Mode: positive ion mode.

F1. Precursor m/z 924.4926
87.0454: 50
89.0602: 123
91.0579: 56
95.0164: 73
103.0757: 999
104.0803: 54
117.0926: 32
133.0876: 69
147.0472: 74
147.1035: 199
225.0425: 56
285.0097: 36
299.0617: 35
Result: Low-mass fragments fit 89.0602 C4H9O2+, 87.0454 C4H7O2+. Retention time: 619 s.

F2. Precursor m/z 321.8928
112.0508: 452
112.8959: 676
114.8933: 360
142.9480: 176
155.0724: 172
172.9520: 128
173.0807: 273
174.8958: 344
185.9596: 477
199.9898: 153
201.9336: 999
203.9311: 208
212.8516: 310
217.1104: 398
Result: Likely inorganic or metal-containing ion. Retention time: 21 s.

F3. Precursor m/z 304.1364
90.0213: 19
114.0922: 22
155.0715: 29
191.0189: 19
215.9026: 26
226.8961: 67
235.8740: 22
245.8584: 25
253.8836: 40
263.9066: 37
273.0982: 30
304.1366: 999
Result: Tentative composition C11H23NNaO7+. Another ion of the same compound would help confirm this. Retention time: 77 s.

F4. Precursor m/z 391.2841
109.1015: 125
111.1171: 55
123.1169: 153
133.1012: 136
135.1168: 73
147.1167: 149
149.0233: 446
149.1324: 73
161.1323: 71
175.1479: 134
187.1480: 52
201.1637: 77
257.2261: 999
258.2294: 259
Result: [M+H]+ of C24H38O4; a weak lead is CC(C)C1=CC2=CCC3C(C)(C(=O)OCCOCCO)CCCC3(C)C2CC1 or something close to it. Class: Prenol lipids. Retention time: 450 s.
Peak formulas, by exact mass: 109.1015 = C8H13+ | 111.1171 = C8H15+ | 123.1169 = C9H15+ | 135.1168 = C10H15+ | 147.1167 = C11H15+ | 149.0233 = C8H5O3+ | 149.1324 = C11H17+ | 161.1323 = C12H17+ | 175.1479 = C13H19+ | 187.1480 = C14H19+ | 201.1637 = C15H21+ | 257.2261 = C19H29+
Chance of each structure for C24H38O4 [M+H]+: CC(C)C1=CC2=CCC3C(C)(C(=O)OCCOCCO)CCCC3(C)C2CC1, p=0.18 | other, p=0.82

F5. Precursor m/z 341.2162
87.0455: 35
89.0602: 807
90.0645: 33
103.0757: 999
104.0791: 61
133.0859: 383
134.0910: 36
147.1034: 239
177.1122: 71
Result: [M+H]+ of C15H32O8; a weak lead is COCCOCCOCCOCCOCCOCCOCCO or something close to it. Retention time: 540 s.
Peak formulas, by exact mass: 89.0602 = C4H9O2+ | 103.0757 = C5H11O2+ | 147.1034 = C7H15O3+ | 177.1122 = C8H17O4+
Chance of each structure for C15H32O8 [M+H]+: COCCOCCOCCOCCOCCOCCOCCO, p=0.41 | other, p=0.59

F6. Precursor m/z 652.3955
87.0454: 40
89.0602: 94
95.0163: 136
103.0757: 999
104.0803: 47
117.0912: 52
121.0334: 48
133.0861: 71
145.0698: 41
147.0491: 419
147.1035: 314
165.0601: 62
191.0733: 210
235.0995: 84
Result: Tentative composition C28H62NO13S+. Retention time: 189 s.
Peak formulas, by exact mass: 87.0454 = C4H7O2+ | 89.0602 = C4H9O2+ | 95.0163 = C2H7O2S+ | 103.0757 = C5H11O2+ | 117.0912 = C6H13O2+ | 121.0334 = C4H9O2S+ | 145.0698 = C7H13OS+ | 147.0491 = C6H11O2S+ | 147.1035 = C7H15O3+ | 165.0601 = C6H13O3S+ | 191.0733 = C8H15O3S+

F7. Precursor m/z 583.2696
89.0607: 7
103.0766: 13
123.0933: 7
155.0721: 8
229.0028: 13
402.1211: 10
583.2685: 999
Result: Tentative composition C24H48KO13+. Another ion of the same compound would help confirm this. Retention time: 188 s.

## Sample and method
Species: Homo sapiens
Acquired on: Q Exactive
Preparation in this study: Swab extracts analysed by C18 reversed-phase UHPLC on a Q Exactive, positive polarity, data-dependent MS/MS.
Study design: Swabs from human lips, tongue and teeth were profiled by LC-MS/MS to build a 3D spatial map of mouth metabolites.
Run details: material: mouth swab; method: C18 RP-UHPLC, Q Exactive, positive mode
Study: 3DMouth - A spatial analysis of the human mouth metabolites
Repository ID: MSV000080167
